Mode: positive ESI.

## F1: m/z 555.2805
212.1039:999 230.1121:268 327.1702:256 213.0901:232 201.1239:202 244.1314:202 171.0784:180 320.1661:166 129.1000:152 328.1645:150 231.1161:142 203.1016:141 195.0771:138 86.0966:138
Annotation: Small ions: 86.0966 C5H12N+. Retention 162 s.

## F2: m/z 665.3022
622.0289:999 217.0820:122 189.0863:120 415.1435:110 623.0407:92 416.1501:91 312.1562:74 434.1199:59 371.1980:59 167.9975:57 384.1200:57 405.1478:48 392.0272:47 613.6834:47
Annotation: C26H45N6O14+; most likely C26H44N6O14 as [M+H]+. No structure assigned. Much of the strong signal is not assigned to this ion. Retention 96 s.

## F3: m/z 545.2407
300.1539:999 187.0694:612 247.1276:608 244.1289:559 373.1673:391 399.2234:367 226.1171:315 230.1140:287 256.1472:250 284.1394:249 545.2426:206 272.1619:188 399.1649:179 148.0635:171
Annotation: Tentative composition C23H37N4O11+. This ion alone may not settle the call. Confidence 0.58. Retention 138 s.
Peak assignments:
  226.1171 C10H16N3O3+
  230.1140 C9H16N3O4+
  244.1289 C10H18N3O4+
  247.1276 C10H19N2O5+
  284.1394 C16H18N3O2+
  300.1539 C13H22N3O5+
  545.2426 precursor

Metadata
Instrument: maXis
This injection: treatment: Cholic acid; setting: bioreactor; time: 12 h
Dataset: Bile Acid Bioreactor Samples
Keywords: Bile Acids
Accession: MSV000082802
